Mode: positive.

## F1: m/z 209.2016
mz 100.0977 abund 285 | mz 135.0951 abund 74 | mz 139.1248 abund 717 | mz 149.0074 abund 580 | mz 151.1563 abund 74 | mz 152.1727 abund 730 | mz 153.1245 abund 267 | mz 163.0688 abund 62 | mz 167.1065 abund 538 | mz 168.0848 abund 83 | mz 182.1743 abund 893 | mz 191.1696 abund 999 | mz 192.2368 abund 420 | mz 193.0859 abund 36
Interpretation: Composition C13H25N2+; not identified further. A better scan would help confirm this. RT = 22.4 min

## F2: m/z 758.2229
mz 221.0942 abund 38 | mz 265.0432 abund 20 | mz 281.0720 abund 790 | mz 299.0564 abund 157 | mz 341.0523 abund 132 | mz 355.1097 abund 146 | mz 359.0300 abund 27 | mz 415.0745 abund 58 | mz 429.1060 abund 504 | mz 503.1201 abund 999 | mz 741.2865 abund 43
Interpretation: Likely siloxane background ion. A better scan would help confirm this. (p = 0.93). RT = 22.6 min

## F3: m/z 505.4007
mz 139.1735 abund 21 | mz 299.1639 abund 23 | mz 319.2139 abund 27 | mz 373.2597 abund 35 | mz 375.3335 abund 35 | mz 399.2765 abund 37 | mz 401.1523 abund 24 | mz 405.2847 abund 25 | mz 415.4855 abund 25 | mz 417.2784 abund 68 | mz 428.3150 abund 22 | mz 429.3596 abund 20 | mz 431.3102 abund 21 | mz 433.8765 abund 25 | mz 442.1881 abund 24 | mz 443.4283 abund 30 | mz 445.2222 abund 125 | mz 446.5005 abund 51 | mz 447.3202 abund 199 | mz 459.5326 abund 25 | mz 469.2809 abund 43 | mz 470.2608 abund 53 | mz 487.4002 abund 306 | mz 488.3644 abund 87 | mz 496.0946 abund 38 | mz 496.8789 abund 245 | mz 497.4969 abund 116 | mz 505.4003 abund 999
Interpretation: Best ion formula, uncertain: C30H53N2O4+. A better scan would help confirm this. RT = 21.7 min

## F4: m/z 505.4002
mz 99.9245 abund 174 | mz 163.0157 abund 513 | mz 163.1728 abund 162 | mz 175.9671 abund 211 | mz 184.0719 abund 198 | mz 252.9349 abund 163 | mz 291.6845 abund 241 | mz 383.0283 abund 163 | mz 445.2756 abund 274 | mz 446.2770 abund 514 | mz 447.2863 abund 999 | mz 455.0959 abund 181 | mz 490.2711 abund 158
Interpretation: Best ion formula, uncertain: C30H53N2O4+. A better scan would help confirm this. RT = 21.8 min

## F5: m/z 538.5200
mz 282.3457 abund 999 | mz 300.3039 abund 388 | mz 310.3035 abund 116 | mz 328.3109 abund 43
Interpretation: Best ion formula, uncertain: C34H68NO3+. Much of the strong signal is not assigned to this ion. RT = 22.1 min

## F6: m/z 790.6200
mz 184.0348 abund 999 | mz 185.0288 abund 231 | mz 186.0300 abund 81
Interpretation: Best ion formula, uncertain: C47H84NO8+. A better scan would help confirm this. Much of the strong signal is not assigned to this ion. RT = 21.8 min

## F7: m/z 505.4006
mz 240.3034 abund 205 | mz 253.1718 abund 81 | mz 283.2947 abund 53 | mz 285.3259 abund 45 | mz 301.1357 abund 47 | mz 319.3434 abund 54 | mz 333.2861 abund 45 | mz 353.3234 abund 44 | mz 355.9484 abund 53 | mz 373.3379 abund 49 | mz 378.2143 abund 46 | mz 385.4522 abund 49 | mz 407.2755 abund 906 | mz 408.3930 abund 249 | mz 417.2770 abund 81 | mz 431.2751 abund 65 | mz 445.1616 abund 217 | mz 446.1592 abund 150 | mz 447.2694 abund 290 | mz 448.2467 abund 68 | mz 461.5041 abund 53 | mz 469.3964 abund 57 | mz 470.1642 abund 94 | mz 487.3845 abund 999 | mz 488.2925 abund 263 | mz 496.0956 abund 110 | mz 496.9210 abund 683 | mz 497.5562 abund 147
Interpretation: Best ion formula, uncertain: C30H53N2O4+. A better scan would help confirm this. RT = 22.8 min

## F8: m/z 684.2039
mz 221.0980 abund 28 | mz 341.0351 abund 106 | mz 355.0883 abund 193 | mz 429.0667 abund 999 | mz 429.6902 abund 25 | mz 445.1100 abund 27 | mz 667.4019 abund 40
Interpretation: Likely siloxane background ion. A better scan would help confirm this. (p = 0.93). RT = 21.7 min

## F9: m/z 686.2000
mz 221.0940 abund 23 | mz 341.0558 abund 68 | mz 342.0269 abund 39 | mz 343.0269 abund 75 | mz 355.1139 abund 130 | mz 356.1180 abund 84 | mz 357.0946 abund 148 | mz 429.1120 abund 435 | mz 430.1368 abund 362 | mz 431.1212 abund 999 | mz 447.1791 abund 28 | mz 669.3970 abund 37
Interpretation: Likely siloxane background ion. A better scan would help confirm this. (p = 0.93). RT = 21.5 min

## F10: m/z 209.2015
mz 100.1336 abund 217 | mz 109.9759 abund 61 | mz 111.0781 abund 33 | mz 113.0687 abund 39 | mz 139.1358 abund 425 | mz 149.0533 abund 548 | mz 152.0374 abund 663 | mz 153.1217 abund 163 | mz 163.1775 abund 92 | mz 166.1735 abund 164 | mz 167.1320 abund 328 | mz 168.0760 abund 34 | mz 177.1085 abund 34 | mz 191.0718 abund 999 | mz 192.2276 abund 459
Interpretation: Composition C13H25N2+; not identified further. A better scan would help confirm this. RT = 22.7 min

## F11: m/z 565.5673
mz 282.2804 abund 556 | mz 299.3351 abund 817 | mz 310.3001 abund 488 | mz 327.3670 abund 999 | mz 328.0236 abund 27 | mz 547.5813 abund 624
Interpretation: Composition C36H73N2O2+; not identified further. A better scan would help confirm this. Much of the strong signal is not assigned to this ion. RT = 22.7 min

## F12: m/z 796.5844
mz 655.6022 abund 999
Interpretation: Composition C45H83NO8P+; not identified further. Likely class: Glycerophospholipids. A better scan would help confirm this. (p = 0.96). RT = 21.9 min

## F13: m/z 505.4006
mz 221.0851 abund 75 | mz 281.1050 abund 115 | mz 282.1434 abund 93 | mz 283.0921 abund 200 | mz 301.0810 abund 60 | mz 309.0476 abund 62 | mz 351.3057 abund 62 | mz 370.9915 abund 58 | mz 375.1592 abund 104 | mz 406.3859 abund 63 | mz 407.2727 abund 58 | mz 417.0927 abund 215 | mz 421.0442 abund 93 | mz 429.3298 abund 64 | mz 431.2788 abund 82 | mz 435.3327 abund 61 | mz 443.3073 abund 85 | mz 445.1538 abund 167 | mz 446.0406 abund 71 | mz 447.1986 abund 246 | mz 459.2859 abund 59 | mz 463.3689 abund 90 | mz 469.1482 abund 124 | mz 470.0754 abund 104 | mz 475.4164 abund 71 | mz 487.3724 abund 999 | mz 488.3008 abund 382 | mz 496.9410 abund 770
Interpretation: Best ion formula, uncertain: C30H53N2O4+. A better scan would help confirm this. RT = 22.2 min

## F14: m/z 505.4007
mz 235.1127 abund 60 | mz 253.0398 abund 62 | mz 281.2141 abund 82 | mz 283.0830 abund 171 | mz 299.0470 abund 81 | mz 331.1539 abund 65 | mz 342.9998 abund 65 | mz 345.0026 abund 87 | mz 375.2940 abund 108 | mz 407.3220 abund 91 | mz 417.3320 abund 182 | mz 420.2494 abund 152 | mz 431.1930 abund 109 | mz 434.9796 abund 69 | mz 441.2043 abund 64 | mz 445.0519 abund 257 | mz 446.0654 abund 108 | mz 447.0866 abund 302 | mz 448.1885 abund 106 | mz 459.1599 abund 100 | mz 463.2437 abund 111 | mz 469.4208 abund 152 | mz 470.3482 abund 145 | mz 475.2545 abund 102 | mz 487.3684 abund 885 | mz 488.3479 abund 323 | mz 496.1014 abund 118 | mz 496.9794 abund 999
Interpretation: Best ion formula, uncertain: C30H53N2O4+. A better scan would help confirm this. RT = 22.6 min

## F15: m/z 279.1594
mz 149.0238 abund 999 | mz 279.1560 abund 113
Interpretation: C16H23O4+; most likely C16H22O4 as [M+H]+. No structure assigned. Likely class: Benzene and substituted derivatives. (p = 0.82). RT = 22.7 min.
Structure candidates for C16H22O4 [M+H]+, most likely first: Dibutyl phthalate, CCCCOC(=O)c1ccccc1C(=O)OCCCC (30%); Octyl hydrogen phthalate, CCCCCCCCOC(=O)c1ccccc1C(=O)O (7%); Diisobutyl phthalate, CC(C)COC(=O)c1ccccc1C(=O)OCC(C)C (7%); other (56%)

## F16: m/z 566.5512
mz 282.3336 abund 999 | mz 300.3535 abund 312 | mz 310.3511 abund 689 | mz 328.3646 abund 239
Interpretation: Composition C36H72NO3+; not identified further. A better scan would help confirm this. Much of the strong signal is not assigned to this ion. RT = 23.3 min

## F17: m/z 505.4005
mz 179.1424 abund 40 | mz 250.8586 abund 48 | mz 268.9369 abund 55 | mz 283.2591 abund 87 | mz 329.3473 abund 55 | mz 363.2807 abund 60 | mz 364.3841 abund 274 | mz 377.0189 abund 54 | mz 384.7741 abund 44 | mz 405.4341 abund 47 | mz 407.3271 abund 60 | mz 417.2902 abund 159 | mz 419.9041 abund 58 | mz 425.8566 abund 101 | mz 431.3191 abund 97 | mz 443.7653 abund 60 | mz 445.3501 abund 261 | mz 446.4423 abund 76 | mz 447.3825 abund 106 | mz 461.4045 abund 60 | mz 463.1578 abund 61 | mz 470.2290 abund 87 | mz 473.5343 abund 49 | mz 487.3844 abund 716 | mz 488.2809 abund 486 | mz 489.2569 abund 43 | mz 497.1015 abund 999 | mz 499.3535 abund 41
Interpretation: Best ion formula, uncertain: C30H53N2O4+. A better scan would help confirm this. RT = 22.1 min

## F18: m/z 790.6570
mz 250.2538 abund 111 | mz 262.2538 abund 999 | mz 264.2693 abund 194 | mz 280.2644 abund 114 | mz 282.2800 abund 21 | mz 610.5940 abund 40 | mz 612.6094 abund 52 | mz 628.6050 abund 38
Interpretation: Tentatively the lipid HexCer 42:3;O2 (C48H89NO8, [M+H-H2O]+). (p = 0.57). RT = 22.3 min

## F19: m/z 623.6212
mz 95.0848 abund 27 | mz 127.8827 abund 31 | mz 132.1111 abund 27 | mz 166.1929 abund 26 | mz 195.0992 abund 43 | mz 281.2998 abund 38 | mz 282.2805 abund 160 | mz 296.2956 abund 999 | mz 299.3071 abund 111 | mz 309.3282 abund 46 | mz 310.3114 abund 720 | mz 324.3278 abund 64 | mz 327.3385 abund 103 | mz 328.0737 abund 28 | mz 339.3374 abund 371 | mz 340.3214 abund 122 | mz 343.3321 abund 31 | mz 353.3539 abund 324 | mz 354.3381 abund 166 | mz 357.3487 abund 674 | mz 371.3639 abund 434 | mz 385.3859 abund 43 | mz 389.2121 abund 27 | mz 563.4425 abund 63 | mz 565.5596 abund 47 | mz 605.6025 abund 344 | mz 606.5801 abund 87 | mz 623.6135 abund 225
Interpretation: Likely inorganic or metal-containing ion. A better scan would help confirm this. (p = 0.78). RT = 22.7 min

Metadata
MS platform: LTQ Velos ETD
Run type: pooled QC
Method: LC-MS/MS lipidomics, positive mode
Title: Undiagnosed Disease Network Study Results, CSF lipidomics and metabolomics
Tags: metabolomics, lipidomics, rare disease, cerebrospinal fluid, undiagnosed diseases
Repository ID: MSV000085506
